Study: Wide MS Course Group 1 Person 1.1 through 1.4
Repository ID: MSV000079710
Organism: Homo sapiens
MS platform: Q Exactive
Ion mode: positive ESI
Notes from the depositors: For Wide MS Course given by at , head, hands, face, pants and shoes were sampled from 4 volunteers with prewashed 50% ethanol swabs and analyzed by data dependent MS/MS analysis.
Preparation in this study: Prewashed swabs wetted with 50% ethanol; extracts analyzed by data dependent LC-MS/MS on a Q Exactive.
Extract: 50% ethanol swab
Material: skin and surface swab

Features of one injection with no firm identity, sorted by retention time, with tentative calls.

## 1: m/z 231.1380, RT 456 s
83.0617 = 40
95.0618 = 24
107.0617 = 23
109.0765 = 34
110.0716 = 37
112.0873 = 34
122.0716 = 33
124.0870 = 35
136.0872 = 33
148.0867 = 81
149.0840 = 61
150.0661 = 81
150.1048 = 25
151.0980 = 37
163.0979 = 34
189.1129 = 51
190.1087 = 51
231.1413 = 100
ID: Small ions: 124.0870 C6H10N3+, 109.0765 C6H9N2+. No formula scored well. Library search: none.

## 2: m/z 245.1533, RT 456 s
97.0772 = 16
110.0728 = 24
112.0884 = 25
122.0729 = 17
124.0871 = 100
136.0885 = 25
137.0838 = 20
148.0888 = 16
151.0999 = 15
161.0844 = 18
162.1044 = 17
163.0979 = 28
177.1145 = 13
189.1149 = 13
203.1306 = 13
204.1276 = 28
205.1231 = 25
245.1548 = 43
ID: Ion formula probably C16H21O2+. This ion alone may not settle the call.

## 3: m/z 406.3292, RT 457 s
102.1021 = 6
184.8917 = 7
240.9390 = 7
280.9510 = 6
344.9059 = 7
345.2835 = 7
346.3140 = 8
360.3230 = 87 (C22H43NNaO+ loss of CH2O2)
361.3302 = 11
406.3286 = 100 (precursor)
ID: Ion formula probably C23H45NNaO3+. This scan alone may not settle the call.
Candidates for C23H45NO3 [M+Na]+, with the chance of each: 6% 11-(dodecanoylamino)undecanoic acid, CCCCCCCCCCCC(=O)NCCCCCCCCCCC(=O)O; 3% Serinolamide A, CCCCCCCCCCCCCC=CCCC(=O)N(C)C(CO)COC; 91% something else

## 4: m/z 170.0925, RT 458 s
83.0609 = 44 (C4H7N2+ loss of C3H5NO2)
85.0766 = 25 (C4H9N2+ loss of C3H3NO2)
89.0714 = 69 (C3H9N2O+ loss of C4H3NO)
97.0774 = 23
98.0716 = 41 (C4H8N3+ loss of C3H4O2)
99.0922 = 14 (C5H11N2+ loss of C2HNO2)
110.0716 = 26 (C5H8N3+ loss of C2H4O2)
111.0919 = 74 (C6H11N2+ loss of CHNO2)
112.0884 = 19
113.1075 = 25
124.0870 = 96 (C6H10N3+ loss of CH2O2)
125.0712 = 16 (C6H9N2O+ loss of CH3NO)
126.1027 = 24 (C6H12N3+ loss of CO2)
128.0835 = 16
130.0611 = 100 (C4H8N3O2+ loss of C3H4)
152.1183 = 17
154.1337 = 32
170.0953 = 18
ID: Ion C7H12N3O2+, likely [M+H]+ of C7H11N3O2; structure open.

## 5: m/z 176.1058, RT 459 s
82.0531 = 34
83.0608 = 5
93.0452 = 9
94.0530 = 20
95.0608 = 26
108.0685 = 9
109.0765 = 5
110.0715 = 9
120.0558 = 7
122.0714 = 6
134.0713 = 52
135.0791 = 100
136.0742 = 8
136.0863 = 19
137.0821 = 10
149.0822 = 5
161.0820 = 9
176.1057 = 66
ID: Small ions: 136.0863 C7H10N3+, 134.0713 C7H8N3+, 122.0714 C6H8N3+, 120.0558 C6H6N3+, 110.0715 C5H8N3+, 109.0765 C6H9N2+. No formula scored well. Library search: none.

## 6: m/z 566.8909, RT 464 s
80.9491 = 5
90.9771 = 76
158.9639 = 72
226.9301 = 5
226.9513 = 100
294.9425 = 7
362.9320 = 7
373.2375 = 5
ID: Likely inorganic or metal-containing ion.

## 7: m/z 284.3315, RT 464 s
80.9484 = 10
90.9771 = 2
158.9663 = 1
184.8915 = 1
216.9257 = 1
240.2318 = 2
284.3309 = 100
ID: Likely inorganic or metal-containing ion.

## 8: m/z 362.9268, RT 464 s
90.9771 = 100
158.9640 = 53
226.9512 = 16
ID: Reads as salt cluster ion (C5H5O10Na6+).
